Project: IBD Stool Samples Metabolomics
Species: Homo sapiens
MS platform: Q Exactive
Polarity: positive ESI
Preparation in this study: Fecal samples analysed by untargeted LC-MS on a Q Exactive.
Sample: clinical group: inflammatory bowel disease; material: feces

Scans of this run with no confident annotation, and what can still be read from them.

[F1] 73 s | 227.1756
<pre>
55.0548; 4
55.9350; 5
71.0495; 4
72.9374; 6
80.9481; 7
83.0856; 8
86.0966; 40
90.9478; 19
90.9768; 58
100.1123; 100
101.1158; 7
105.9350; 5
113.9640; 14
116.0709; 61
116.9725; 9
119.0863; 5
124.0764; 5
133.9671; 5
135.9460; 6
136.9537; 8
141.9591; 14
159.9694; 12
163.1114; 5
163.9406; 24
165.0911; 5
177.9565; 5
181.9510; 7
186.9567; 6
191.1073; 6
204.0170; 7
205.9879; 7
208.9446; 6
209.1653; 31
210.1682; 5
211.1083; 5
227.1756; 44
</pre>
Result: Precursor loses H2O to 209.1653. Ion formula C12H23N2O2+; adduct and structure open. This scan alone may not settle the call. Confidence 0.95.

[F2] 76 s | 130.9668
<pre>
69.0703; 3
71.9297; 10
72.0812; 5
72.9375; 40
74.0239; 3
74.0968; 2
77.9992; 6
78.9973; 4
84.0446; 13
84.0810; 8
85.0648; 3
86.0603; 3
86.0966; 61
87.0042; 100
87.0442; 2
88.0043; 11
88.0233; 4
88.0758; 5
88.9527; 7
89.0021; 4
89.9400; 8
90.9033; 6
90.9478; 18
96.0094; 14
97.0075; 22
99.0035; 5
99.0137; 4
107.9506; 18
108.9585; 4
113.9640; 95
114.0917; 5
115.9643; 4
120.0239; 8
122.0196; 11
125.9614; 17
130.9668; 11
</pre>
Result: Reads as iron adduct ion (FeC2H5NO2+). Confidence 0.97.

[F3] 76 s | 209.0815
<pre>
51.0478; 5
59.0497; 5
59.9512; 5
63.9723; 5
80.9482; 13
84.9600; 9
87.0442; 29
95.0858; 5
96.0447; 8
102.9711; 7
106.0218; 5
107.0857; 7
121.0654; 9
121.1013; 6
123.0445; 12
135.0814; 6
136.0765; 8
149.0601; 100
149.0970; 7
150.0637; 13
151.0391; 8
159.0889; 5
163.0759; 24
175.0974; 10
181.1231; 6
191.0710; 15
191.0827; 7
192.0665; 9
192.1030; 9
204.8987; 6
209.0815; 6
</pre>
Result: Precursor loses H2O to 191.0710, CH2O2 to 163.0759, C2H4O2 to 149.0601. Fragment formulas: 191.0710 C11H11O3+, 163.0759 C10H11O2+, 149.0601 C9H9O2+, 87.0442 C4H7O2+. Ion C11H13O4+, likely [M+H]+ of C11H12O4; structure open. Confidence 0.77.

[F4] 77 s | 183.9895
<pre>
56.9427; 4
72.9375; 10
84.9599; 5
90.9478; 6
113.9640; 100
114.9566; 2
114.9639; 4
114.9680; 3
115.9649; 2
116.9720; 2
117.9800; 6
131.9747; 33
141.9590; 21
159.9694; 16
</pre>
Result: Likely inorganic or metal-containing ion. Confidence 0.80.

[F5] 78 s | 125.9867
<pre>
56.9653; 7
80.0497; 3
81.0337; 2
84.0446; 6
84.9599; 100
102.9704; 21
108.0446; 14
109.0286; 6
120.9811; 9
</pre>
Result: Reads as calcium adduct ion (CaC3H4NO2+). Confidence 0.65.

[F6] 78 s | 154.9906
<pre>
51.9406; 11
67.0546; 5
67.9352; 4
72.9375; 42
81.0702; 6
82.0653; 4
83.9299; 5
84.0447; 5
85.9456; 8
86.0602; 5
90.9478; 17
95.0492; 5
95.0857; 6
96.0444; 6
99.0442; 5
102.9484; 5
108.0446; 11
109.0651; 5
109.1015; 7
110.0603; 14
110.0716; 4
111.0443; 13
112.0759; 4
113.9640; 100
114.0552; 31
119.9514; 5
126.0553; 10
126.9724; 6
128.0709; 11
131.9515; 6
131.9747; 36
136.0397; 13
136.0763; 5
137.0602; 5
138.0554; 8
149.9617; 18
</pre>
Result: Reads as iron adduct ion (FeC4H7N2O+). Confidence 0.97.

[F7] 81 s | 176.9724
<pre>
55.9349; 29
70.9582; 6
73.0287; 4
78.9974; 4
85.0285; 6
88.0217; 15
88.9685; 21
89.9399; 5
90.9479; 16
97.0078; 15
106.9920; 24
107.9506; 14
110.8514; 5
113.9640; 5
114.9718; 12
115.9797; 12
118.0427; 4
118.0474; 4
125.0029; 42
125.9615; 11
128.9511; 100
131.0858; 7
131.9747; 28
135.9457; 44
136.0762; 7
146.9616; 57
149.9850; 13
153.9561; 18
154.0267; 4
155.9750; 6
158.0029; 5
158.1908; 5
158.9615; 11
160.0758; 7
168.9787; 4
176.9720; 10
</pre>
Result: Likely inorganic or metal-containing ion. Confidence 0.80.

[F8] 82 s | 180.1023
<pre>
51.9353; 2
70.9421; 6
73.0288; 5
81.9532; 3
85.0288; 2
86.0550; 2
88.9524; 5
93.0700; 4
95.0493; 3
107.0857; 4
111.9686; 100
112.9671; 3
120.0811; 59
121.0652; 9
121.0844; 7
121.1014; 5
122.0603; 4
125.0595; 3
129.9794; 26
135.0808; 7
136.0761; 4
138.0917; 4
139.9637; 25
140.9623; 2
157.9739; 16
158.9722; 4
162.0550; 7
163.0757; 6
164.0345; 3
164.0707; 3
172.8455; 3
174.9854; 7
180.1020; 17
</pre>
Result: Precursor loses C2H4O2 to 120.0811. Assigned ions: 163.0757 C10H11O2+, 135.0808 C9H11O+, 121.0652 C8H9O+, 120.0811 C8H10N+. C10H13NO2, seen as [M+H]+; assigned to Methyl l-phenylalaninate, COC(=O)C(N)Cc1ccccc1. Some main peaks are unassigned, so the spectrum may be mixed.

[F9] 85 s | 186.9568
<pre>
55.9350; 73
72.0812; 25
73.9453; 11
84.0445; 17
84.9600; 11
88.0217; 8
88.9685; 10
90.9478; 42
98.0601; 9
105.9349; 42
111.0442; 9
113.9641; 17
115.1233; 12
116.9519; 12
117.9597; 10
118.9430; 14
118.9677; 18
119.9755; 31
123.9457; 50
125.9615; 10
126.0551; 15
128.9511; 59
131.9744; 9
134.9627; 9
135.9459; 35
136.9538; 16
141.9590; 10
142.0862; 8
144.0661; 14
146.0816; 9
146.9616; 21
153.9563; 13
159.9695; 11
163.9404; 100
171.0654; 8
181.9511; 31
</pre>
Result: Likely inorganic or metal-containing ion. Confidence 0.80.

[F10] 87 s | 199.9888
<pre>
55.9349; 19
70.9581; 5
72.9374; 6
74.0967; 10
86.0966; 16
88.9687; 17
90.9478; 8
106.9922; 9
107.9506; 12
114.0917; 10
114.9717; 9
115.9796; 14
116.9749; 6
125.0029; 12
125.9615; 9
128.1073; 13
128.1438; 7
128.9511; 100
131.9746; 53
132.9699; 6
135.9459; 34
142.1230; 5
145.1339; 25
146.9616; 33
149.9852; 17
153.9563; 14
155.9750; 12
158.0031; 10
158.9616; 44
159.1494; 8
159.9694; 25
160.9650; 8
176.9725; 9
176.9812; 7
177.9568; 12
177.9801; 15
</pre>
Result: Likely inorganic or metal-containing ion. Confidence 0.80.

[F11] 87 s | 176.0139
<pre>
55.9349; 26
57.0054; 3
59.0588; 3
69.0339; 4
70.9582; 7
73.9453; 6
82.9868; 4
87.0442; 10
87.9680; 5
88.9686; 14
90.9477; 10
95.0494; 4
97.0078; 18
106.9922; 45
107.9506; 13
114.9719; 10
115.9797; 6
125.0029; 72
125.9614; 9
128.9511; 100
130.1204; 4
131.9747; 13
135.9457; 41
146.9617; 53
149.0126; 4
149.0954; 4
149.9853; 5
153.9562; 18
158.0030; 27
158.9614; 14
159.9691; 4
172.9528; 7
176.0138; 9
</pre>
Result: Likely inorganic or metal-containing ion. This scan alone may not settle the call. Confidence 0.78.

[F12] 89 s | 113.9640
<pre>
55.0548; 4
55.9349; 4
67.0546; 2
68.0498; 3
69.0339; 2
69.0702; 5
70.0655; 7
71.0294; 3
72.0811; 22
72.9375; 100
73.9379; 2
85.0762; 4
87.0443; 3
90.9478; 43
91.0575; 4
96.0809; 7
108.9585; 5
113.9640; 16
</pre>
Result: Reads as iron adduct ion (FeC2H4NO+). Confidence 0.97.

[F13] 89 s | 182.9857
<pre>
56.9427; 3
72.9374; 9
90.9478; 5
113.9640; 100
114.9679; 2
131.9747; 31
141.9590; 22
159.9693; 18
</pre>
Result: Likely inorganic or metal-containing ion. Confidence 0.80.

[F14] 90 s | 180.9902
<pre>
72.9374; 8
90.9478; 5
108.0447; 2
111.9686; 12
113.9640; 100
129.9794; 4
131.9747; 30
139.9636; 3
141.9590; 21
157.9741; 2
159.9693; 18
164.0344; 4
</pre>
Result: Likely inorganic or metal-containing ion. Confidence 0.80.

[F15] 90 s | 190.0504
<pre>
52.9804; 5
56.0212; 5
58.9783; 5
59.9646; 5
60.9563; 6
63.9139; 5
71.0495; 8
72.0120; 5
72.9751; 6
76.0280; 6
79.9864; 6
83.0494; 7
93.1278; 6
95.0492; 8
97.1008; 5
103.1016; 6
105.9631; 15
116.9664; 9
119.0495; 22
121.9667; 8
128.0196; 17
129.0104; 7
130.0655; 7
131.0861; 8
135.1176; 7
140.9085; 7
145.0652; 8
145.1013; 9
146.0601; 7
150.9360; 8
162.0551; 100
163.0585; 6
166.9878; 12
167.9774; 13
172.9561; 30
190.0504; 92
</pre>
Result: Precursor loses CO to 162.0551. Assigned ions: 162.0551 C9H8NO2+, 146.0601 C9H8NO+, 119.0495 C8H7O+. Ion C10H8NO3+, likely [M+H]+ of C10H7NO3; structure open. Confidence 0.85.
Ranked candidates for C10H7NO3 [M+H]+: Kynurenic acid, O=C(O)c1cc(=O)c2ccccc2[nH]1: 36% | (4-oxoquinolin-1-yl) formate, O=COn1ccc(=O)c2ccccc21: 5% | 8-hydroxyisoquinoline-3-carboxylic acid, O=C(O)c1cc2cccc(O)c2cn1: 5% | other: 54%
